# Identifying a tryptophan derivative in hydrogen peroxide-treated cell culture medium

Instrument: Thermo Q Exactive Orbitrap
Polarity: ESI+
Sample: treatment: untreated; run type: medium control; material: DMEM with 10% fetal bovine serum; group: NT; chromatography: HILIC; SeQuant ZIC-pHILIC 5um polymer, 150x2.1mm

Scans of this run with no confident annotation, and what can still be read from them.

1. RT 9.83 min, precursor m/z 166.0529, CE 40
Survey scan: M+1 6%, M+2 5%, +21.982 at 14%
(56.0501) 372 [C3H6N+]; (74.0243) 999 [C2H4NO2+]; (75.0272) 71; (76.0286) 97; (77.0227) 219 [C2H5O3+]; (102.0552) 166 [C4H8NO2+ (piece *CCC(N)C(=O)O)]; (151.0221) 127
[M+H]+ of C5H11NO3S, probably Methionine sulfoxide, C[S+]([O-])CCC(N)C(=O)O. Class: Carboxylic acids and derivatives.
Candidates for C5H11NO3S [M+H]+, with the chance of each: Methionine sulfoxide, C[S+]([O-])CCC(N)C(=O)O, p=0.79 | something else, p=0.21

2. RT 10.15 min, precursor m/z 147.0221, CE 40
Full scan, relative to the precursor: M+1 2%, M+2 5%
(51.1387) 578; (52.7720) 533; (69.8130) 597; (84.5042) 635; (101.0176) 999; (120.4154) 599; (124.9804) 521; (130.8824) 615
C4H7N2O2S+; most likely C4H6N2O2S as [M+H]+. No structure assigned. Much of the strong signal is not assigned to this ion.

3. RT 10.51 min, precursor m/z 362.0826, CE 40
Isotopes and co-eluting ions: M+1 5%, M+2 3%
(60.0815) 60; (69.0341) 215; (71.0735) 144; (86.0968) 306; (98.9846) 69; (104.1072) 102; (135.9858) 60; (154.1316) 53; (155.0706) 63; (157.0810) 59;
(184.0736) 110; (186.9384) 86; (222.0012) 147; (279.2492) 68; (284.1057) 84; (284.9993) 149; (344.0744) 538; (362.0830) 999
Losses from the precursor: H2O to 344.0744. Formula candidates: C12H16N3O10+ 0.76. Top candidate: [M+H]+ of C12H15N3O10. Under C12H16N3O10+: assigned ions: 344.0744 C12H14N3O9+, 284.9993 C9H5N2O9+, 155.0706 C8H11O3+, 86.0968 C5H12N+, 69.0341 C4H5O+, 60.0815 C3H10N+.

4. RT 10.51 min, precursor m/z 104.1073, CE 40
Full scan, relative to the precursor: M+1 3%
(51.2910) 38; (58.0659) 42 [C3H8N+]; (60.0815) 437 [C3H10N+]; (62.1117) 33; (74.4806) 44; (104.1074) 999 [C5H14NO+ precursor]
Tentative composition C5H14NO+.

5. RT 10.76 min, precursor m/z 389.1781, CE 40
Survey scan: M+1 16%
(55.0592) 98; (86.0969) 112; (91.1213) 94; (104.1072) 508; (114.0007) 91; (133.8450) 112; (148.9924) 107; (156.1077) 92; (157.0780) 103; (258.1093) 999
Formula candidates: C20H26FN4OS+ 0.78. Top candidate: [M+H]+ of C20H25FN4OS. Under C20H26FN4OS+: main product ions: 157.0780 C7H10FN2O+, 114.0007 C4H4NOS+, 104.1072 C5H14NO+, 86.0969 C5H12N+.

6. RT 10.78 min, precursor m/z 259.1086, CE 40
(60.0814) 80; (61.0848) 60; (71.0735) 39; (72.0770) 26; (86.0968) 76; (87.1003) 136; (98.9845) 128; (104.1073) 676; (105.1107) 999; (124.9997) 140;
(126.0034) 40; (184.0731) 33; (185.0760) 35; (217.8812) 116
Unknown.

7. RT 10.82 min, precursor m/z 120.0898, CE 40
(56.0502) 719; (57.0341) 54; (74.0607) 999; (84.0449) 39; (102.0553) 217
No annotation. The spectrum may be mixed.

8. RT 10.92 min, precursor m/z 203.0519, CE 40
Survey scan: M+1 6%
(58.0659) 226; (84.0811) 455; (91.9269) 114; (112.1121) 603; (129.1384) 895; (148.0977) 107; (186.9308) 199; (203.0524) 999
No annotation.

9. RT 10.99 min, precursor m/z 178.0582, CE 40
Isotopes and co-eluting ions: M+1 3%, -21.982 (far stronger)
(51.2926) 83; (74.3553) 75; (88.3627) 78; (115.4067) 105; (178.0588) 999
Tentative composition C6H9N3NaO2+. This scan alone may not settle the call.

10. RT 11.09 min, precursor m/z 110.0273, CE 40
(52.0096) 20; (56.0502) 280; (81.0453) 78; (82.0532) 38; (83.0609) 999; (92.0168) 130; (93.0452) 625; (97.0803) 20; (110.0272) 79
Tentative composition C2H8NO2S+. Much of the strong signal is not assigned to this ion. The spectrum may be mixed.

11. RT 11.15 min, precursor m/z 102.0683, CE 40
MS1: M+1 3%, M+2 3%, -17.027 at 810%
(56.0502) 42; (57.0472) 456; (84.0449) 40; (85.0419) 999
Losses from the precursor: NH3 to 85.0419, CH3NO to 57.0472.

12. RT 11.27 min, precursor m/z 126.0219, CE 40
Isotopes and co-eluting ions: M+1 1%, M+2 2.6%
(88.3560) 12; (108.0118) 584 [C2H6NO2S+]; (108.9954) 26 [C2H5O3S+]; (126.0221) 999 [C2H8NO3S+ precursor]
Taurine, NCCS(=O)(=O)O; C2H7NO3S, [M+H]+. No standard was run. Class: Organic sulfonic acids and derivatives.
Candidates for C2H7NO3S [M+H]+, with the chance of each: Taurine, NCCS(=O)(=O)O, p=0.93 | something else, p=0.07

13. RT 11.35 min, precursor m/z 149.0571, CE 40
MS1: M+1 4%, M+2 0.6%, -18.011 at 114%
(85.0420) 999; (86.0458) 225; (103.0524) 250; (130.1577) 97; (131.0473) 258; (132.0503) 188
Losses from the precursor: H2O to 131.0473, CH2O2 to 103.0524, CH2O2 + H2O to 85.0420.

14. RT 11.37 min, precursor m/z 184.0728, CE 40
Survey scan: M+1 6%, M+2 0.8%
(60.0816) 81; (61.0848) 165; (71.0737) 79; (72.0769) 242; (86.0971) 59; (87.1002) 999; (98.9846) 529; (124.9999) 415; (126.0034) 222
Ion formula C5H15NO4P+; adduct and structure open. Much of the strong signal is not assigned to this ion.

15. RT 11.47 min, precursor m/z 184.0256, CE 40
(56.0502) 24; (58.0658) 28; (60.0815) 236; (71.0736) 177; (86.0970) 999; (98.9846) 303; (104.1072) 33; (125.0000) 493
No confident match or formula. The spectrum may be mixed.

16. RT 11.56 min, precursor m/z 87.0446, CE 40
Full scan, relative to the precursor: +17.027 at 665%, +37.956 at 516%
(69.0342) 352 [C4H5O+]; (69.0379) 53; (70.0374) 124; (72.0770) 140; (87.0447) 999 [C4H7O2+ precursor]
Tentative composition C4H7O2+.

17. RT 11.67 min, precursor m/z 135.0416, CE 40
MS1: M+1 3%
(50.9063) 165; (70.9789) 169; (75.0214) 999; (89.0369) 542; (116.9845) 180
Tentative composition C6H8NaO2+.

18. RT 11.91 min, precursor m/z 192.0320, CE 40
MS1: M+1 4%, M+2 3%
(58.9958) 332 [C2H3S+]; (88.0400) 214 [C3H6NO2+]; (100.0215) 242 [C4H6NS+]; (133.8454) 211; (146.0269) 999 [C5H8NO2S+]; (173.9270) 175
[M+H]+ of C6H9NO4S; best candidate, uncertain: 2-methyl-1,3-thiazolidine-2,4-dicarboxylic acid, CC1(C(=O)O)NC(C(=O)O)CS1. Class: Carboxylic acids and derivatives.
Candidates for C6H9NO4S [M+H]+, with the chance of each: 2-methyl-1,3-thiazolidine-2,4-dicarboxylic acid, CC1(C(=O)O)NC(C(=O)O)CS1, p=0.57 | 2-(carboxymethyl)-1,3-thiazolidine-4-carboxylic acid, O=C(O)CC1NC(C(=O)O)CS1, p=0.06 | thiomorpholine-3,5-dicarboxylic acid, O=C(O)C1CSCC(C(=O)O)N1, p=0.06 | thiomorpholine-2,5-dicarboxylic acid, O=C(O)C1CSC(C(=O)O)CN1, p=0.05 | 2-methyl-1,3-thiazolidine-2,5-dicarboxylic acid, CC1(C(=O)O)NCC(C(=O)O)S1, p=0.04 | something else, p=0.22

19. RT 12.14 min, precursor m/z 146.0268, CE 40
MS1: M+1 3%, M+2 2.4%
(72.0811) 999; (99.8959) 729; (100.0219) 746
Tentative composition C5H8NO2S+. May be an in-source fragment. Much of the strong signal is not assigned to this ion.

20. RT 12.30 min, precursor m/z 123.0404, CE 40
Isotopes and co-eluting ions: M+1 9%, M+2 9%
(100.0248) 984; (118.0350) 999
Reads as magnesium adduct ion (MgC4H7N2O+). This scan alone may not settle the call.

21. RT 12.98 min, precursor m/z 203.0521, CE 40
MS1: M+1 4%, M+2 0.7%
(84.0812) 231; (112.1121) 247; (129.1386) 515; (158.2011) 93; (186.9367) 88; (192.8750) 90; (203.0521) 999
Not annotated.

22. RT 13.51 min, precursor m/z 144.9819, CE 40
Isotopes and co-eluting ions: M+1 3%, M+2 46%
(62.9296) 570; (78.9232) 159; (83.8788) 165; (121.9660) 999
Reads as inorganic or metal-containing ion.

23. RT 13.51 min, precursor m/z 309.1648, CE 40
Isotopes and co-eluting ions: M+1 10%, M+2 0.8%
(68.8848) 123; (82.0661) 184 [C5H8N+]; (84.0813) 999 [C5H10N+]; (85.0666) 117; (106.0422) 126 [C7H6O+•]; (128.0706) 824 [C6H10NO2+]; (147.1123) 260 [C6H15N2O2+]; (170.8075) 135; (186.9330) 136; (217.1158) 542;
(217.1424) 439; (273.1443) 343 [C12H21N2O5+]; (279.2286) 167; (291.1555) 374 [C12H23N2O6+]; (301.9492) 150; (309.1649) 304 [C12H25N2O7+ precursor]
[M+H]+ of C12H24N2O7; best candidate, uncertain: fructosyl-lysine, NC(CCCCNCC(=O)C(O)C(O)C(O)CO)C(=O)O. This scan alone may not settle the call.
Candidates for C12H24N2O7 [M+H]+, with the chance of each: fructosyl-lysine, NC(CCCCNCC(=O)C(O)C(O)C(O)CO)C(=O)O, p=0.52 | something else, p=0.48

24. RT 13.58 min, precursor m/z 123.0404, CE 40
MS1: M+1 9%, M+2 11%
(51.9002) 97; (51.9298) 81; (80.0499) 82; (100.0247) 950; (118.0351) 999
Reads as magnesium adduct ion (MgC4H7N2O+).

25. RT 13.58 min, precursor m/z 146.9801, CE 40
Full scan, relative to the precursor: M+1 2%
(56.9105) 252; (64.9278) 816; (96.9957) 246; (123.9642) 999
Reads as inorganic or metal-containing ion.
